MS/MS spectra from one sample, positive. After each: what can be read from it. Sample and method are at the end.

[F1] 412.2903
59.0491 3
73.0646 84 C4H9O+
87.0438 9 C4H7O2+
117.0546 4 C5H9O3+
131.0702 21 C6H11O3+
145.0860 100 C7H13O3+
283.1154 8
Interpretation: Tentative composition C19H42NO8+. Eluted at 12.5 min.

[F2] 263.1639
85.1009 6 C6H13+
148.0391 33
163.0387 100 C9H7O3+
204.1006 3
232.1329 5
Interpretation: Composition C16H23O3+; not identified further. This scan alone may not settle the call. Eluted at 13.0 min.

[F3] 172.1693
60.0442 1 C2H6NO+
116.1068 12 C6H14NO+ (piece *N(CCCC)C(C)=O)
130.1589 12 C8H20N+ (C2H2O lost)
172.1694 100 C10H22NO+ (precursor)
Interpretation: Likely N,N-Dibutylacetamide, CCCCN(CCCC)C(C)=O (C10H21NO, [M+H]+). Eluted at 13.0 min.
Ranked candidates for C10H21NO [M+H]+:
  N,N-Dibutylacetamide, CCCCN(CCCC)C(C)=O: 0.71
  something else: 0.29

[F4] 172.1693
60.0442 1 C2H6NO+
116.1068 12 C6H14NO+ (piece *N(CCCC)C(C)=O)
130.1589 11 C8H20N+ (C2H2O lost)
172.1694 100 C10H22NO+ (precursor)
Interpretation: Likely N,N-Dibutylacetamide, CCCCN(CCCC)C(C)=O (C10H21NO, [M+H]+). Eluted at 13.1 min.
Ranked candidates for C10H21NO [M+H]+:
  N,N-Dibutylacetamide, CCCCN(CCCC)C(C)=O: 0.71
  something else: 0.29

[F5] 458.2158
178.0488 4
206.0450 6 C10H8NO4+
222.0395 29 C10H8NO5+
224.0537 4
272.0909 3
278.0661 7 C13H12NO6+
303.0723 5
368.2214 8 C23H30NO3+ (C2H2O4 lost)
396.2171 19 C24H30NO4+ (CH2O3 lost)
412.2088 5
414.2277 20 C24H32NO5+ (CO2 lost)
440.2060 100 C25H30NO6+ (H2O lost)
458.2183 25 C25H32NO7+ (precursor)
Interpretation: C25H32NO7+; most likely C25H31NO7 as [M+H]+. No structure assigned. Eluted at 11.8 min.
Ranked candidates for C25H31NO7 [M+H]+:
  Thallusin, CC1(C)CCCC2(C)C1CCC1(C)OC(C(=O)O)=C(c3ccc(C(=O)O)nc3C(=O)O)CC12: 0.34
  something else: 0.66

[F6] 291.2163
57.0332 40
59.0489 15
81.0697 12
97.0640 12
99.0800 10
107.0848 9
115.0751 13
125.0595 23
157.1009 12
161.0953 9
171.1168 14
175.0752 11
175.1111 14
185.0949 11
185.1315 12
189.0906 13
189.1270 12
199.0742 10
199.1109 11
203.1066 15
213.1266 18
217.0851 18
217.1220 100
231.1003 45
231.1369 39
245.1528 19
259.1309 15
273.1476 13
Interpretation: Composition C15H31O5+; not identified further. This scan alone may not settle the call. Eluted at 11.7 min.

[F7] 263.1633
85.1009 5 C6H13+
120.0803 5
148.0391 27
163.0388 100 C9H7O3+
190.0845 6
204.1004 10
232.0967 23
232.1322 8
235.9561 5
Interpretation: Tentative composition C16H23O3+. This scan alone may not settle the call. Eluted at 12.9 min.

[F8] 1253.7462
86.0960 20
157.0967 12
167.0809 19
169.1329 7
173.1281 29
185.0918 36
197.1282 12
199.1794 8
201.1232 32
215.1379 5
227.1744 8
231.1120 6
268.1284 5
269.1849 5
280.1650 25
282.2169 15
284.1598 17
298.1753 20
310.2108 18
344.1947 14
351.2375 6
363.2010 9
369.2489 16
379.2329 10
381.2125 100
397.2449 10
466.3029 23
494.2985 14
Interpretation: Fragments with one fitting formula: 173.1281 C8H17N2O2+, 169.1329 C9H17N2O+, 167.0809 C8H11N2O2+, 157.0967 C7H13N2O2+, 86.0960 C5H12N+. Often a marker: 86.0960 (leucine or isoleucine immonium); isomers are possible. Eluted at 13.1 min.

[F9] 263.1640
119.0854 8 C9H11+
121.1013 5 C9H13+
133.1010 9 C10H13+
135.0804 6 C9H11O+
137.0960 7 C9H13O+
143.0855 5 C11H11+
147.0805 15 C10H11O+
149.0962 7 C10H13O+
157.1009 6 C12H13+
159.1168 7 C12H15+
161.0961 17 C11H13O+
175.1117 8 C12H15O+ (C4H8O2 lost)
179.0817 22
179.1053 5
185.0960 5 C13H13O+ (C3H10O2 lost)
185.1323 10 C14H17+ (C2H6O3 lost)
189.0910 21 C12H13O2+ (C4H10O lost)
189.1269 6 C13H17O+ (C3H6O2 lost)
203.0696 5
203.1066 13 C13H15O2+ (C3H8O lost)
203.1431 19 C14H19O+ (C2H4O2 lost)
207.1016 17 C12H15O3+ (C4H8 lost)
217.1587 8 C15H21O+ (CH2O2 lost)
227.1433 6 C16H19O+ (2 H2O lost)
231.1005 5
245.1534 21 C16H21O2+ (H2O lost)
249.1235 6
263.1638 100 C16H23O3+ (precursor)
Interpretation: Composition C16H23O3+; not identified further. Eluted at 11.9 min.

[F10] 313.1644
69.0332 40 C4H5O+
97.0650 14 C6H9O+
115.0749 100 C6H11O2+
127.0748 27 C7H11O2+
139.0753 14 C8H11O2+
143.0701 65 C7H11O3+
153.0544 16 C8H9O3+
171.0654 21 C8H11O4+
185.0959 15 C13H13O+
203.1070 16 C13H15O2+
207.1008 24 C12H15O3+
221.1165 50 C13H17O3+ (C3H8O3 lost)
239.1441 15
249.1116 31 C14H17O4+ (C2H8O2 lost)
253.1185 23
253.1591 16
267.1378 15
267.1764 14
281.1380 46 C15H21O5+ (CH4O lost)
283.1694 13
285.1240 13
295.1701 17
Interpretation: C16H25O6+; most likely C16H24O6 as [M+H]+. No structure assigned. Eluted at 12.9 min.
Ranked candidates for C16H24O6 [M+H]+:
  COC(=O)CCC1(CCC(=O)OC)C(=O)CC(C)(C)CC1=O: 0.18
  COC(=O)CC(C)C1CC(=O)C(C(C)CC(=O)OC)CC1=O: 0.04
  something else: 0.78

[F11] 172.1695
60.0442 1 C2H6NO+
116.1068 12 C6H14NO+ (piece *N(CCCC)C(C)=O)
130.1589 11 C8H20N+ (C2H2O lost)
172.1695 100 C10H22NO+ (precursor)
Interpretation: Likely N,N-Dibutylacetamide, CCCCN(CCCC)C(C)=O (C10H21NO, [M+H]+). Eluted at 13.0 min.
Ranked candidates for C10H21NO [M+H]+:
  N,N-Dibutylacetamide, CCCCN(CCCC)C(C)=O: 0.71
  something else: 0.29

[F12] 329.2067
69.0697 3
104.0339 23 C3H6NO3+
112.1119 4 C7H14N+
116.0339 3
130.1225 100 C7H16NO+
172.0966 41 C8H14NO3+
208.1699 3
255.1148 10
269.1530 5
283.1698 3
297.1233 7
Interpretation: Tentative composition C16H29N2O5+. Eluted at 12.7 min.

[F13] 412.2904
59.0491 5 C3H7O+
73.0645 92 C4H9O+
76.9454 3
87.0438 10 C4H7O2+
117.0543 5 C5H9O3+
131.0703 17 C6H11O3+
145.0858 100 C7H13O3+
152.0197 5 C3H6NO6+
183.8077 3
271.0862 4
294.1538 4
309.9098 3
311.3677 3
338.1468 3
412.2857 5 C19H42NO8+ (precursor)
Interpretation: Tentative composition C19H42NO8+. Eluted at 12.6 min.

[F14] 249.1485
147.0805 10 C10H11O+
161.0956 8 C11H13O+ (C4H8O2 lost)
175.0752 8 C11H11O2+ (C4H10O lost)
175.1114 9 C12H15O+ (C3H6O2 lost)
185.1326 5 C14H17+ (CH2O2 + H2O lost)
189.0547 6
189.0905 17 C12H13O2+ (C3H8O lost)
189.1270 14 C13H17O+ (C2H4O2 lost)
190.0862 8
203.1201 8
203.1422 7 C14H19O+ (CH2O2 lost)
204.1010 8
207.1196 6
207.1361 8
217.1227 5 C14H17O2+ (CH4O lost)
221.0959 10
221.1335 5
231.1374 13 C15H19O2+ (H2O lost)
234.1029 5
249.1485 100 C15H21O3+ (precursor)
Interpretation: C15H21O3+; most likely C15H20O3 as [M+H]+. No structure assigned. Eluted at 11.8 min.

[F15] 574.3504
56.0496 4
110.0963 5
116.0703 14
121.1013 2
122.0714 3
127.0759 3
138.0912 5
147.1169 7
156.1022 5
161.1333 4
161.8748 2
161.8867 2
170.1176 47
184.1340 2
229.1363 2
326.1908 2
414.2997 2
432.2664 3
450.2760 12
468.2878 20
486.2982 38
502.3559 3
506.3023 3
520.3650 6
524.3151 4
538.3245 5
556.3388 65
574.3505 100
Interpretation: Mass differences fit H2O to 556.3388. Fragments with one fitting formula: 170.1176 C9H16NO2+, 147.1169 C11H15+, 138.0912 C8H12NO+, 116.0703 C5H10NO2+, 110.0963 C7H12N+, 56.0496 C3H6N+. Eluted at 12.0 min.

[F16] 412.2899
59.0489 8 C3H7O+
73.0646 85 C4H9O+
87.0438 13 C4H7O2+
117.0541 8 C5H9O3+
117.0904 6 C6H13O2+
131.0701 60 C6H11O3+
145.0859 100 C7H13O3+
Interpretation: Tentative composition C19H42NO8+. Eluted at 12.3 min.

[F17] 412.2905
59.0488 10 C3H7O+
73.0646 84 C4H9O+
87.0436 11 C4H7O2+
117.0548 6 C5H9O3+
117.0910 6 C6H13O2+
131.0703 57 C6H11O3+
145.0860 100 C7H13O3+
412.2876 6 C19H42NO8+ (precursor)
Interpretation: Tentative composition C19H42NO8+. Eluted at 12.3 min.

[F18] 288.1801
101.0595 100 C5H9O2+
115.0389 37 C5H7O3+
142.1225 55 C8H16NO+
174.1489 24 C9H20NO2+
228.1371 9
242.1545 10
256.1543 90 C13H22NO4+ (CH4O lost)
270.1481 18
Interpretation: C14H26NO5+; most likely C14H25NO5 as [M+H]+. No structure assigned. Likely class: Fatty Acyls. Eluted at 11.7 min.

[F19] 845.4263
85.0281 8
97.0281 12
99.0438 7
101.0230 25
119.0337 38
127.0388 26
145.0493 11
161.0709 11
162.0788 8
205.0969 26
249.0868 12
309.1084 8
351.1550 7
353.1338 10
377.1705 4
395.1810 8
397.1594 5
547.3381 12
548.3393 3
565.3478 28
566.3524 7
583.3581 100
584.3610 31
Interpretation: Fragments with one fitting formula: 145.0493 C6H9O4+, 127.0388 C6H7O3+, 119.0337 C4H7O4+, 101.0230 C4H5O3+, 99.0438 C5H7O2+, 97.0281 C5H5O2+, 85.0281 C4H5O2+. Eluted at 12.8 min.

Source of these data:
Source given for the study: environmental samples
Mass spectrometer: Q Exactive
Preparation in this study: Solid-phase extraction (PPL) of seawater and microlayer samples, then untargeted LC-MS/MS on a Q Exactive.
Run details: setting: seaspray mesocosm; material: dissolved organic matter; extract: solid-phase extraction (PPL)
Data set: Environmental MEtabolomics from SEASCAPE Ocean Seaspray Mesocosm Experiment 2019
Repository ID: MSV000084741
